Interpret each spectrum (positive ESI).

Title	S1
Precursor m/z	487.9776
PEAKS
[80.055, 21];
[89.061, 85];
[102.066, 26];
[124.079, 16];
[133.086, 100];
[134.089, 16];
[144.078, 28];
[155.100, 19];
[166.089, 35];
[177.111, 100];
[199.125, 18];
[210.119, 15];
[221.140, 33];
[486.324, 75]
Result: Low-mass fragments fit 133.086 C6H13O3+. Possible markers: 133.086 (polyethylene glycol unit). Eluted at 3.7 min.

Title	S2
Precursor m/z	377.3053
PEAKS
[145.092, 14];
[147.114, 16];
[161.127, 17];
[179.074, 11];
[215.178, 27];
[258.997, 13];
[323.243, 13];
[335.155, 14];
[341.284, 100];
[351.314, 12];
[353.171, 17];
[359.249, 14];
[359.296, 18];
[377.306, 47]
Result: Ion formula probably C24H41O3+. Eluted at 5.2 min.

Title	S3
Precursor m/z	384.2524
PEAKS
[118.087, 100] C5H12NO2+;
[152.038, 8];
[184.033, 7];
[191.150, 7];
[195.125, 11] C11H17NO2+•;
[208.143, 11];
[244.085, 7];
[292.042, 9];
[305.062, 10];
[313.141, 12];
[337.208, 8];
[339.227, 8];
[364.229, 8];
[365.182, 8]
Result: Ion formula probably C24H34NO3+. (p = 0.76). Eluted at 1.4 min.
Possible structures for C24H30O3 [M+NH4]+ (probability): Drospirenone, CC12CCC(=O)C=C1C1CC1C1C2CCC2(C)C1C1CC1C21CCC(=O)O1: 0.13 | none of these: 0.87

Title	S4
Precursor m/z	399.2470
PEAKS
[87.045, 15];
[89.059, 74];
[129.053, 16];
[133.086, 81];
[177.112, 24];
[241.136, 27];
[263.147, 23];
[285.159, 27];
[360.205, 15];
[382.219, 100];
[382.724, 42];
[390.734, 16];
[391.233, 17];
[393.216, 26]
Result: Precursor loses NH3 to 382.219. Low-mass fragments fit 133.086 C6H13O3+, 89.059 C4H9O2+. Possible markers: 133.086 (polyethylene glycol unit), 89.059 (polyethylene glycol unit). Eluted at 3.1 min.

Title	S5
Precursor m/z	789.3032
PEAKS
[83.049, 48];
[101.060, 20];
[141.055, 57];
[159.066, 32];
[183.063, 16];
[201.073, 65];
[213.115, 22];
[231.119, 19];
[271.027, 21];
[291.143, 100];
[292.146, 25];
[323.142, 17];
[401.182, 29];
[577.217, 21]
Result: Low-mass fragments fit 159.066 C8H7N4+, 141.055 C7H9O3+, 101.060 C5H9O2+, 83.049 C5H7O+. Eluted at 2.4 min.

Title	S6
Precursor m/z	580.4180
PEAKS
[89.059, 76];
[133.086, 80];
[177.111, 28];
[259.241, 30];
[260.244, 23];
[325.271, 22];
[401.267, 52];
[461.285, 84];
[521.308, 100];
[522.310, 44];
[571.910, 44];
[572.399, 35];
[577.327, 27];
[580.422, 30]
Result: Low-mass fragments fit 133.086 C6H13O3+, 89.059 C4H9O2+. Possible markers: 133.086 (polyethylene glycol unit), 89.059 (polyethylene glycol unit). Eluted at 6.7 min.

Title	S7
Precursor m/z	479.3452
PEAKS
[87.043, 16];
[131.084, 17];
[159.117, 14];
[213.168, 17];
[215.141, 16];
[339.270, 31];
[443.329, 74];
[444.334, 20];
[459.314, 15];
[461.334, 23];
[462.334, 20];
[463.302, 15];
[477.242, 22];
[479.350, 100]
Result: Precursor loses H2O to 461.334. Low-mass fragments fit 159.117 C12H15+. Eluted at 4.2 min.

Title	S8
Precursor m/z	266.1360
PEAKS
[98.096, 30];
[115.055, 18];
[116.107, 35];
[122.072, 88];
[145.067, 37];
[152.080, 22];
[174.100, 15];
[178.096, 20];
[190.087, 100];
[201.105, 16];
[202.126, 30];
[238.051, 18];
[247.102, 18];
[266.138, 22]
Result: Low-mass fragments fit 116.107 C6H14NO+, 98.096 C6H12N+. Eluted at 1.7 min.

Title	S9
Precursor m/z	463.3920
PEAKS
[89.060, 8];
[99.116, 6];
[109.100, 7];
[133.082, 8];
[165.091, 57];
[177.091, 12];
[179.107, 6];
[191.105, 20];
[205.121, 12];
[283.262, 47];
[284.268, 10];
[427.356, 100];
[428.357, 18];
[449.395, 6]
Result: Low-mass fragments fit 165.091 C10H13O2+, 89.060 C4H9O2+. Eluted at 7.5 min.

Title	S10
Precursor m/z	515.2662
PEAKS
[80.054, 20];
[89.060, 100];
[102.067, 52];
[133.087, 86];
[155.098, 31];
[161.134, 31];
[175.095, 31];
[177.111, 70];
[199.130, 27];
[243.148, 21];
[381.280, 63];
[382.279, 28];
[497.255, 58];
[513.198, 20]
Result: Precursor loses H2O to 497.255. Low-mass fragments fit 89.060 C4H9O2+. Possible markers: 89.060 (polyethylene glycol unit). Eluted at 4.0 min.

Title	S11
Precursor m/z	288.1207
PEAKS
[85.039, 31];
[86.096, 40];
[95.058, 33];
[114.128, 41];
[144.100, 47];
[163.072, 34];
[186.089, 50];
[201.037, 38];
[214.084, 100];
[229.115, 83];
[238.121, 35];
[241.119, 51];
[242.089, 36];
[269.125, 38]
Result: Low-mass fragments fit 86.096 C5H12N+, 85.039 C3H5N2O+. Eluted at 0.9 min.

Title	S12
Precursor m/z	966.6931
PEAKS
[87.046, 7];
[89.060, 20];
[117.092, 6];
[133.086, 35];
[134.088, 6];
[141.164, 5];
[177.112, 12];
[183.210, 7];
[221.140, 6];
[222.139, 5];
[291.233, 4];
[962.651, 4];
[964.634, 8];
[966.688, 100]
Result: Low-mass fragments fit 133.086 C6H13O3+, 89.060 C4H9O2+. Possible markers: 133.086 (polyethylene glycol unit), 89.060 (polyethylene glycol unit). Eluted at 6.8 min.

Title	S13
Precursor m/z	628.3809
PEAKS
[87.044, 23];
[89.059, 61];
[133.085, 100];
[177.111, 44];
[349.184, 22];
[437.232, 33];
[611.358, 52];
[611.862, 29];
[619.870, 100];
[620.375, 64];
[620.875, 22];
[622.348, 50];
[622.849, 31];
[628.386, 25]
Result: Low-mass fragments fit 89.059 C4H9O2+, 87.044 C4H7O2+. Possible markers: 89.059 (polyethylene glycol unit). Eluted at 3.3 min.

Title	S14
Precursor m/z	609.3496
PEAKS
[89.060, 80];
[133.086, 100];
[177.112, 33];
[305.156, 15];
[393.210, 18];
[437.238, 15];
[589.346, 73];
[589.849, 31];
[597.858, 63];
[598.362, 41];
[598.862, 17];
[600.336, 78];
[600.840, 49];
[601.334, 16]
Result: Low-mass fragments fit 133.086 C6H13O3+, 89.060 C4H9O2+. Possible markers: 133.086 (polyethylene glycol unit), 89.060 (polyethylene glycol unit). Eluted at 3.3 min.

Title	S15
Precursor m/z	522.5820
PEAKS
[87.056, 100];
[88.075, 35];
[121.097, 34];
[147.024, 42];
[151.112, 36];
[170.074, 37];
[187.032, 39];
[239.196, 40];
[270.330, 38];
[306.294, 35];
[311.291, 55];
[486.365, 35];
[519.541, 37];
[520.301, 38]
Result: Low-mass fragments fit 151.112 C10H15O+, 121.097 C4H13N2O2+, 88.075 C4H10NO+. Eluted at 9.1 min.

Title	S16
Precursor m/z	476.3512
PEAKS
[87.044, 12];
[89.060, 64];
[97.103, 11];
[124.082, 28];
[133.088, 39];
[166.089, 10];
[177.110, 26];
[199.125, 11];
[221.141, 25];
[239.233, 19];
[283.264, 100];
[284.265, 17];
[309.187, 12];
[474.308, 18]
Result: Low-mass fragments fit 89.060 C4H9O2+, 87.044 C4H7O2+. Possible markers: 89.060 (polyethylene glycol unit). Eluted at 7.4 min.

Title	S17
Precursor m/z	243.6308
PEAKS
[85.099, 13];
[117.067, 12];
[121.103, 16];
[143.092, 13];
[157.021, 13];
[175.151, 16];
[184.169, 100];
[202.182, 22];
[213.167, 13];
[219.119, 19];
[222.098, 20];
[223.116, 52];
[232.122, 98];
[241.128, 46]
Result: Unknown. Eluted at 5.1 min.

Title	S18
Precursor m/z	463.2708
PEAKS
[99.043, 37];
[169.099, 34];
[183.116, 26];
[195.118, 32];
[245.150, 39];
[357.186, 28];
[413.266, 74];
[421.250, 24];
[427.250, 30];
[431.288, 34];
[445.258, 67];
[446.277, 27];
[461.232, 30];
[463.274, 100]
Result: Precursor loses 2 H2O to 427.250. Eluted at 3.8 min.

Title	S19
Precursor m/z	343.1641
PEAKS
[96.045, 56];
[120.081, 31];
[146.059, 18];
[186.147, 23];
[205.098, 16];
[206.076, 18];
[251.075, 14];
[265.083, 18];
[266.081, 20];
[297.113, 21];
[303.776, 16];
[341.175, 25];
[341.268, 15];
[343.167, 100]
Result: Low-mass fragments fit 96.045 C5H6NO+. Eluted at 2.7 min.

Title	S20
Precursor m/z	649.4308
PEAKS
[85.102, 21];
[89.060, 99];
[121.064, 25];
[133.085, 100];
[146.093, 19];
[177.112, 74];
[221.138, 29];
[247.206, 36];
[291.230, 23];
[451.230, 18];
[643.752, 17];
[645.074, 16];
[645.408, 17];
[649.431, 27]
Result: Formula candidates: C37H61O9+ (66% of fragment height). The first would be C37H60O9 as [M+H]+. If C37H61O9+: peaks explained: 451.230 C24H35O8+, 291.230 C19H31O2+, 247.206 C17H27O+, 121.064 C8H9O+, 85.102 C6H13+. Eluted at 6.1 min.

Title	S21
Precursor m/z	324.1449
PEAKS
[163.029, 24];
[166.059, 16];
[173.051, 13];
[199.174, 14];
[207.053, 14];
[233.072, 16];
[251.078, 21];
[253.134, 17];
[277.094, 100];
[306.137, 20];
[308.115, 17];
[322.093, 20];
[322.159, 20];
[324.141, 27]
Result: Formula candidates: C16H22NO6+ (26% of fragment height). Eluted at 1.8 min.

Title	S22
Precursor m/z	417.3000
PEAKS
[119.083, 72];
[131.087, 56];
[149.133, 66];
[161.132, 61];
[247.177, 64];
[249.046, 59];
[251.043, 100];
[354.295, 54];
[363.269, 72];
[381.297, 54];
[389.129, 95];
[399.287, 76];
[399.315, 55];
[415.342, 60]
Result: Ion formula probably C26H41O4+. Much of the strong signal is not assigned to this ion. Eluted at 4.8 min.

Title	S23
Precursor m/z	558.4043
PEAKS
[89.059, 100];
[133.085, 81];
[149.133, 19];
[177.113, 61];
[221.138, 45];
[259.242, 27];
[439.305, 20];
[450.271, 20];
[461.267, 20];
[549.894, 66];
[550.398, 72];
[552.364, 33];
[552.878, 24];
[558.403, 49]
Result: Low-mass fragments fit 149.133 C11H17+, 133.085 C6H13O3+, 89.059 C4H9O2+. Possible markers: 133.085 (polyethylene glycol unit), 89.059 (polyethylene glycol unit). Eluted at 6.7 min.

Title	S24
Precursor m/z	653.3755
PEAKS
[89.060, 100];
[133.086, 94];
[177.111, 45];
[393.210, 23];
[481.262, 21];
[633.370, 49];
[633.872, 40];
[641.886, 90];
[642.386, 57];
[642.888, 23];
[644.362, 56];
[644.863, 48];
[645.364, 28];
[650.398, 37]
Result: Precursor loses HF to 633.370. Low-mass fragments fit 133.086 C6H13O3+, 89.060 C4H9O2+. Possible markers: 133.086 (polyethylene glycol unit), 89.060 (polyethylene glycol unit). Eluted at 3.4 min.

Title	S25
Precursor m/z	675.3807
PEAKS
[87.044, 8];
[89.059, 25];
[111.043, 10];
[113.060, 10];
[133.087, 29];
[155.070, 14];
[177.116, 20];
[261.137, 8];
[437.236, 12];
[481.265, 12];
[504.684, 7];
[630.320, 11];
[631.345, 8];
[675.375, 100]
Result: Ion formula probably C30H59O16+. Another ion of the same compound would help confirm this. Eluted at 3.0 min.

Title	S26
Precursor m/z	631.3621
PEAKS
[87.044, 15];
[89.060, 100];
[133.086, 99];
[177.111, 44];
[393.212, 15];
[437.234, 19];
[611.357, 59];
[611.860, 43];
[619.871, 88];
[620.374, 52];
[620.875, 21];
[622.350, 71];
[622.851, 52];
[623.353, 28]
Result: Precursor loses HF to 611.357. Low-mass fragments fit 133.086 C6H13O3+, 89.060 C4H9O2+, 87.044 C4H7O2+. Possible markers: 133.086 (polyethylene glycol unit), 89.060 (polyethylene glycol unit). Eluted at 3.4 min.

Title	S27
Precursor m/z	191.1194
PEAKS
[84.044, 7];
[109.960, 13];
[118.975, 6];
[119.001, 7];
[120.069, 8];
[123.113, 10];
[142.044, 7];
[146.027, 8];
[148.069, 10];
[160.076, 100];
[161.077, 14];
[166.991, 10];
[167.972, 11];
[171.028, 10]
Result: Precursor loses CH5N to 160.076. Low-mass fragments fit 84.044 C4H6NO+. Eluted at 0.7 min.

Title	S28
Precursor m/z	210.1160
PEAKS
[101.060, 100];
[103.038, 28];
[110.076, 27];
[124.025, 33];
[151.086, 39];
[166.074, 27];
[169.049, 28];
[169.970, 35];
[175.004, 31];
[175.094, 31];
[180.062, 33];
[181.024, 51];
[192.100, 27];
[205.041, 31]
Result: Not annotated. Eluted at 0.7 min.

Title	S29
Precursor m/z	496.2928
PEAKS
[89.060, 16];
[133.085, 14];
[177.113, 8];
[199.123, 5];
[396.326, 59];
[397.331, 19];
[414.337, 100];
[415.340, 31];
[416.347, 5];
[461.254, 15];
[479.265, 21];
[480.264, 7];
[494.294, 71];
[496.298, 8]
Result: Precursor loses NH3 to 479.265. Low-mass fragments fit 133.085 C6H13O3+, 89.060 C4H9O2+. Possible markers: 89.060 (polyethylene glycol unit). Eluted at 3.7 min.

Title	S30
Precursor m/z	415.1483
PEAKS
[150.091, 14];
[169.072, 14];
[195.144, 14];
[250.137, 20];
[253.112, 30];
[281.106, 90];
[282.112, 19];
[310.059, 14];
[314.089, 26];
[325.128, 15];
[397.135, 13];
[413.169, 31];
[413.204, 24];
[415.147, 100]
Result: Low-mass fragments fit 150.091 C9H12NO+. Eluted at 2.1 min.

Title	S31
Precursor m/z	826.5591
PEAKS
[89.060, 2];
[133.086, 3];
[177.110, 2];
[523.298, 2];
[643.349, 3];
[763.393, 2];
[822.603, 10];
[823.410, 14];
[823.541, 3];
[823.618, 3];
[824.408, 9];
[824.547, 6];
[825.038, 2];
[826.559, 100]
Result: Low-mass fragments fit 133.086 C6H13O3+, 89.060 C4H9O2+. Possible markers: 133.086 (polyethylene glycol unit), 89.060 (polyethylene glycol unit). Eluted at 6.5 min.

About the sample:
Species: Homo sapiens
Instrument: maXis impact HD
Extract: 90% ethanol-water
Material: stool (fecal swab)
Method: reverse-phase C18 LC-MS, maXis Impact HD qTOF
Study: American Gut Phase 1 - Metabolomics
Accession: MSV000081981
